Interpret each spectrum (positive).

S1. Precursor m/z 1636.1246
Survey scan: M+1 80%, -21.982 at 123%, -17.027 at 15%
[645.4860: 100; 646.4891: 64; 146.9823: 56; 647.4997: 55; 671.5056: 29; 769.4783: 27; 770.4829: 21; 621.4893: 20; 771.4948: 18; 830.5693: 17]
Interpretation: Ion formula probably C94H161N2O16P2+. This ion alone may not settle the call. Much of the strong signal is not assigned to this ion. Eluted at 8.3 min. CE 27.5.

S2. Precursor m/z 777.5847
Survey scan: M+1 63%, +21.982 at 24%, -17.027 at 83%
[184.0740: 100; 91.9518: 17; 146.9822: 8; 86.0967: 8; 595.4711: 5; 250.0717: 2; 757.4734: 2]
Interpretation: A weak lead: PC O-34:2;O2, C42H82NO9P, [M+H]+. What was isolated is the M+1 isotope of that ion. Confidence 0.51. Eluted at 8.2 min. CE 27.5.

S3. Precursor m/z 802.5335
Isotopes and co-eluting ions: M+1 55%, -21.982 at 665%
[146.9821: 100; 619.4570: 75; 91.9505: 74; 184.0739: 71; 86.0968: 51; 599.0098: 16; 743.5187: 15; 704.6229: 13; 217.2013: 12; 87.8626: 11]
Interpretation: C44H78NNaO8P+; most likely C44H78NO8P as [M+Na]+. No structure assigned. Class: Glycerophospholipids. This scan alone may not settle the call. Confidence 0.92. Eluted at 8.2 min. CE 27.5.

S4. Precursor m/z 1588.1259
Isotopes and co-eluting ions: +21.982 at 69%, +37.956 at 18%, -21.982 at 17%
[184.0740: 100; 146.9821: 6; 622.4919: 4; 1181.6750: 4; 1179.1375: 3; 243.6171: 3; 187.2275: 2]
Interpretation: Ion formula probably C90H161N2O16P2+. Eluted at 8.2 min. CE 27.5.

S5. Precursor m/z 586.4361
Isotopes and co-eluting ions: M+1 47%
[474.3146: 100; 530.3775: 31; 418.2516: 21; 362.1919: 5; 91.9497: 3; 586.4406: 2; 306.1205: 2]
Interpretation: C36H61NO3P+; most likely C36H60NO3P as [M+H]+. No structure assigned. Class: Benzene and substituted derivatives. Confidence 0.80. Eluted at 8.1 min. CE 27.5.
Candidates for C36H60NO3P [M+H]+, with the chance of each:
- CCCCN(CCCC)P(=O)(Oc1ccc(C(C)(C)C)cc1C(C)(C)C)Oc1ccc(C(C)(C)C)cc1C(C)(C)C (in silico) (11%)
- CC(C)(C)c1cc(C(C)(C)C)c(OP(N)(=O)Oc2c(C(C)(C)C)cc(C(C)(C)C)cc2C(C)(C)C)c(C(C)(C)C)c1 (in silico) (3%)
- something else (86%)

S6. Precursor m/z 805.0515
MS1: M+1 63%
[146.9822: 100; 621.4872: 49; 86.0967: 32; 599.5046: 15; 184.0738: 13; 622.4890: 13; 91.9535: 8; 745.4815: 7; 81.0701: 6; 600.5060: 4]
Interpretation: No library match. Formula: undetermined. Small ions: 86.0967 C5H12N+, 81.0701 C6H9+. Eluted at 8.0 min. CE 27.5.

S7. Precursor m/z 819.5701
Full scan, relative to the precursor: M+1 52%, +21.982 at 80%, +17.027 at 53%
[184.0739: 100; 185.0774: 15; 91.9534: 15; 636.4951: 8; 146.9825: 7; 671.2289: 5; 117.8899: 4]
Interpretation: Ion formula probably C47H81NO8P+. Eluted at 8.2 min. CE 27.5.

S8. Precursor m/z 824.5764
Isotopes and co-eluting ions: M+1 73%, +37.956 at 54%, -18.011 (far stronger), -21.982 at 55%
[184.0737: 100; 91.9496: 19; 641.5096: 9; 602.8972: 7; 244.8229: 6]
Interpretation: Likely the lipid PC 38:5;O (C46H82NO9P, [M+H]+). This scan alone may not settle the call. Confidence 0.82. Eluted at 7.9 min. CE 27.5.

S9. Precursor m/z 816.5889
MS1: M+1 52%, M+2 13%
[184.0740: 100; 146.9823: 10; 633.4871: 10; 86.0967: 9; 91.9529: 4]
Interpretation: Ion formula probably C46H84NNaO7P+. Class: Glycerophospholipids. Confidence 0.57. Eluted at 8.3 min. CE 27.5.

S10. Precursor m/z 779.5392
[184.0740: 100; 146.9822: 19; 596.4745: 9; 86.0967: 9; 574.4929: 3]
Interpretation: Ion formula C42H78NNaO8P+; adduct and structure open. Class: Glycerophospholipids. What was isolated is the M+1 isotope of that ion. Confidence 0.92. The spectrum may be mixed. Eluted at 8.1 min. CE 27.5.

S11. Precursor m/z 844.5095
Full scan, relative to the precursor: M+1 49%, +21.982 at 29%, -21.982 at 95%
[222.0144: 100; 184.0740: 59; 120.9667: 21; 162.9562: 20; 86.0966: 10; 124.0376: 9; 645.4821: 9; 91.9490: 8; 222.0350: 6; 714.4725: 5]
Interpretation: Main product ions: 222.0144 C4H10NNaO6P+, 124.0376 C4H7NNaO2+, 86.0966 C5H12N+. A weak lead: PS 39:6, C45H76NO10P, [M+Na]+. Confidence 0.52. Eluted at 8.2 min. CE 27.5.

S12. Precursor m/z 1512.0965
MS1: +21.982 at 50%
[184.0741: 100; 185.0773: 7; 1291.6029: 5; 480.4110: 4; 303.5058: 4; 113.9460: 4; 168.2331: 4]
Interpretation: Likely the lipid PC 34:3 (C42H78NO8P, [2M+H]+). This ion alone may not settle the call. Confidence 0.86. Eluted at 7.9 min. CE 27.5.

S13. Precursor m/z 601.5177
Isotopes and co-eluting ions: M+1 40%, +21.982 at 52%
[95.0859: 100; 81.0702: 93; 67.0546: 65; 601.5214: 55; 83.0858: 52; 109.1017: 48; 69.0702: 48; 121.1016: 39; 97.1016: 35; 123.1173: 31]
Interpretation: Peaks explained: 95.0859 C7H11+, 83.0858 C6H11+, 81.0702 C6H9+, 67.0546 C5H7+. C39H69O4+; most likely C39H70O5 as [M+H-H2O]+. No structure assigned. Class: Glycerolipids. Confidence 0.90. Eluted at 8.2 min. CE 27.5.

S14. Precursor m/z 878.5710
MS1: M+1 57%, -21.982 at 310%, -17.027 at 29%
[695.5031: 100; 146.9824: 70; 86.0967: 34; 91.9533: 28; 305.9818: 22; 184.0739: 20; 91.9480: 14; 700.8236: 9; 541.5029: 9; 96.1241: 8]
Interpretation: C50H82NNaO8P+; most likely C50H82NO8P as [M+Na]+. No structure assigned. Confidence 0.79. Eluted at 8.3 min. CE 27.5.

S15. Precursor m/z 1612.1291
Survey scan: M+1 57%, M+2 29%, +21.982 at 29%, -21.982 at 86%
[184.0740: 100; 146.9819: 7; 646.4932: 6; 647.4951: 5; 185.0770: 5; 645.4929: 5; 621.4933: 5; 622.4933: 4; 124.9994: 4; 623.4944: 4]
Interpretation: Likely the lipid PC 38:6 (C46H80NO8P, [2M+H]+). This ion alone may not settle the call. Confidence 0.79. Eluted at 7.9 min. CE 27.5.

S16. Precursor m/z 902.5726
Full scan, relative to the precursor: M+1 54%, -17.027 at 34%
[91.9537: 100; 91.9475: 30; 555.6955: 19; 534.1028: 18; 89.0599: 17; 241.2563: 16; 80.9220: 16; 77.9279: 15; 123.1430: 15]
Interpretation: Ion formula probably C47H85NO13P+. This ion alone may not settle the call. Much of the strong signal is not assigned to this ion. Eluted at 8.1 min. CE 27.5.

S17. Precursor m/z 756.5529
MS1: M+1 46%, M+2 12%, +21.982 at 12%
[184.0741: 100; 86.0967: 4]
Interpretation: C42H79NO8P+; most likely C42H78NO8P as [M+H]+. No structure assigned. Class: Glycerophospholipids. Confidence 0.93. Eluted at 8.3 min. CE 27.5.

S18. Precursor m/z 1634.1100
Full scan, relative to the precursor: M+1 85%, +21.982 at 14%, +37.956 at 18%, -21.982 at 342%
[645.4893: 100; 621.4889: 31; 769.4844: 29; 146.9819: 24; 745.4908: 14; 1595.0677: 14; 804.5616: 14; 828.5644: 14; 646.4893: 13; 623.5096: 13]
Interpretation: Ion formula C92H160N2NaO16P2+; adduct and structure open. This ion alone may not settle the call. Much of the strong signal is not assigned to this ion. Eluted at 7.9 min. CE 27.5.

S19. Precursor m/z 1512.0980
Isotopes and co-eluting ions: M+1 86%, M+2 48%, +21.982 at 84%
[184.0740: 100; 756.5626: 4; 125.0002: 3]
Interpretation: Tentatively PE-NMe(16:0/20:3(8Z,11Z,14Z)), CCCCCC=CCC=CCC=CCCCCCCC(=O)OC(COC(=O)CCCCCCCCCCCCCCC)COP(=O)(O)OCCNC or a related isomer (C42H78NO8P, [2M+H]+). Class: Glycerophospholipids. This ion alone may not settle the call. Confidence 0.52. Eluted at 8.3 min. CE 27.5.

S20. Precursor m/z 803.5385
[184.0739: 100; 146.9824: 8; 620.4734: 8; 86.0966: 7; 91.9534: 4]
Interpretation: Ion formula C44H78NNaO8P+; adduct and structure open. What was isolated is the M+1 isotope of that ion. Confidence 0.91. The spectrum may be mixed. Eluted at 8.0 min. CE 27.5.

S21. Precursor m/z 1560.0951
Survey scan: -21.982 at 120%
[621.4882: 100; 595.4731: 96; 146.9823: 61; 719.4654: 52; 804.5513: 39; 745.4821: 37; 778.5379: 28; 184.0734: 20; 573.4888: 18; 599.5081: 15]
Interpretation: Ion formula probably C88H157N2O16P2+. This ion alone may not settle the call. Much of the strong signal is not assigned to this ion. Eluted at 8.2 min. CE 27.5.

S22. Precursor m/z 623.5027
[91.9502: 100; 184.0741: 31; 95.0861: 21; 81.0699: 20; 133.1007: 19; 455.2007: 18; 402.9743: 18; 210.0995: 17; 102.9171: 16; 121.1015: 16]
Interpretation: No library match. Formula: undetermined. Small ions: 121.1015 C9H13+, 95.0861 C7H11+, 81.0699 C6H9+. Eluted at 7.9 min. CE 27.5.

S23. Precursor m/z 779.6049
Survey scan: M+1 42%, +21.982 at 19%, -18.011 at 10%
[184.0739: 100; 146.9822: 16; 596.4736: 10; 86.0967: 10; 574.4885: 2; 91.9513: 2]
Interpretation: Main product ions: 184.0739 C5H15NO4P+, 86.0967 C5H12N+. A weak lead: SM 40:5;O2, C45H83N2O6P, [M+H]+. Confidence 0.65. Eluted at 8.1 min. CE 27.5.

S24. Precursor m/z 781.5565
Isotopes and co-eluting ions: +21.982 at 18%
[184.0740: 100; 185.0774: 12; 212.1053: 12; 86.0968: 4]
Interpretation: Lipid PC 36:5 (C44H78NO8P, [M+H]+); chains and positions are not fixed. What was isolated is the M+1 isotope of that ion. Confidence 0.91. Eluted at 8.1 min. CE 27.5.

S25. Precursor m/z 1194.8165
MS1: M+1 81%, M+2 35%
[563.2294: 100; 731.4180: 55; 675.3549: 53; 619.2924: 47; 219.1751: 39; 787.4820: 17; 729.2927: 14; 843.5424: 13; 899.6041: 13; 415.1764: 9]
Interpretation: Fragment formulas: 843.5424 C52H75O9+, 787.4820 C48H67O9+, 731.4180 C44H59O9+, 729.2927 C41H45O12+, 675.3549 C40H51O9+, 219.1751 C15H23O+. Ion formula probably C73H112NO12+. Confidence 0.35. Eluted at 8.3 min. CE 27.5.

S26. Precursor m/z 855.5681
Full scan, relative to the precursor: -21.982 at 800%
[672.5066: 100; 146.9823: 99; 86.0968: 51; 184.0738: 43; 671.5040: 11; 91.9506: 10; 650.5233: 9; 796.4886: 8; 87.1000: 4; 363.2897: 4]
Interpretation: A weak lead: PC 40:7, C48H82NO8P, [M+Na]+. What was isolated is the M+1 isotope of that ion. Confidence 0.67. Eluted at 8.1 min. CE 27.5.

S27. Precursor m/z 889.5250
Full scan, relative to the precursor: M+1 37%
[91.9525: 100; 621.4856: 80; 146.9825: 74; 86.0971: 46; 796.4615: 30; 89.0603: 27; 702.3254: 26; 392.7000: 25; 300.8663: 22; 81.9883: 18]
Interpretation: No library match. Formula: undetermined. Small ions: 89.0603 C4H9O2+, 86.0971 C5H12N+. Eluted at 8.2 min. CE 27.5.

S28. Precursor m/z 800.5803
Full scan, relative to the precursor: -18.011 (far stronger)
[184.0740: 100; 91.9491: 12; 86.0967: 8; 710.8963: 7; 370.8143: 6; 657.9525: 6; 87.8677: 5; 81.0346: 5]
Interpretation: Fragment formulas: 184.0740 C5H15NO4P+, 86.0967 C5H12N+, 81.0346 C5H5O+. Likely the lipid PC 36:3;O (C44H82NO9P, [M+H]+). Confidence 0.72. Eluted at 7.9 min. CE 27.5.

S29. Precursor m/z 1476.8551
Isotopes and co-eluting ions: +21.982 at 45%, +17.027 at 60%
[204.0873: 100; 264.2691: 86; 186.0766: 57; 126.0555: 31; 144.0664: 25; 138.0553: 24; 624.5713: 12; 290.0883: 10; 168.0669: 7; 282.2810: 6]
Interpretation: C73H126N3O27+; most likely C73H125N3O27 as [M+H]+. No structure assigned. Class: Sphingolipids. Confidence 0.84. Eluted at 8.3 min. CE 27.5.

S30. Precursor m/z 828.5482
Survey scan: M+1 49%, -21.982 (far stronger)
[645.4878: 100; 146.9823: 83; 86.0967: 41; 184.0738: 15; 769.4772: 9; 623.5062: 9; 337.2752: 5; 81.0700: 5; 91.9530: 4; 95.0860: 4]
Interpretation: Fragments: 769.4772 C43H71NaO8P+, 337.2752 C21H37O3+, 146.9823 C2H5NaO4P+, 86.0967 C5H12N+, 81.0700 C6H9+. C46H80NNaO8P+; most likely C46H80NO8P as [M+Na]+. No structure assigned. Confidence 0.87. Eluted at 8.1 min. CE 27.5.

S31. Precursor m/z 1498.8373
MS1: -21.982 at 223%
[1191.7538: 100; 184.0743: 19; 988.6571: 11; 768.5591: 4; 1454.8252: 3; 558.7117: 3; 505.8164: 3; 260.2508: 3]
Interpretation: C73H125N3NaO27+; most likely C73H125N3O27 as [M+Na]+. No structure assigned. This ion alone may not settle the call. Confidence 0.78. Eluted at 8.3 min. CE 27.5.

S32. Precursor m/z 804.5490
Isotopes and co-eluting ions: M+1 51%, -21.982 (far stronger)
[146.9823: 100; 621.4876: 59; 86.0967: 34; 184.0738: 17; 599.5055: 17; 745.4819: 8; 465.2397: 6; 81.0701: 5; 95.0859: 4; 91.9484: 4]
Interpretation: Ion formula probably C44H80NNaO8P+. Confidence 0.62. Eluted at 8.0 min. CE 27.5.

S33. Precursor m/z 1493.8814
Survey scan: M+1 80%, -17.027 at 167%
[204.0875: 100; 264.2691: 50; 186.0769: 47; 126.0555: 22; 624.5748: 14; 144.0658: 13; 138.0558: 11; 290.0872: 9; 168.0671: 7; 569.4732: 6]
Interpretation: Fragments: 264.2691 C18H34N+, 204.0875 C8H14NO5+. C73H129N4O27+; most likely C73H125N3O27 as [M+NH4]+. No structure assigned. Confidence 0.84. Eluted at 8.3 min. CE 27.5.

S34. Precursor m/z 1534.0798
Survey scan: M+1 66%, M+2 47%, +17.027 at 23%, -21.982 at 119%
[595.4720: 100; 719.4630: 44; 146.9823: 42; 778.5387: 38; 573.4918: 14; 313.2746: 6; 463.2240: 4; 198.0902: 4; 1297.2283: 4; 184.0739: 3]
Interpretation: Ion formula probably C84H156N2NaO16P2+. This ion alone may not settle the call. Much of the strong signal is not assigned to this ion. Eluted at 8.3 min. CE 27.5.

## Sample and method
Species: Mus musculus
MS platform: Thermo Q Exactive Orbitrap
Medium: high-fat diet
Material: blood plasma
Treatment: dimethyl fumarate
Run details: chromatography: Reversed phase; Thermo Acclaim C30 (150 x 2.1mm,3um)
Data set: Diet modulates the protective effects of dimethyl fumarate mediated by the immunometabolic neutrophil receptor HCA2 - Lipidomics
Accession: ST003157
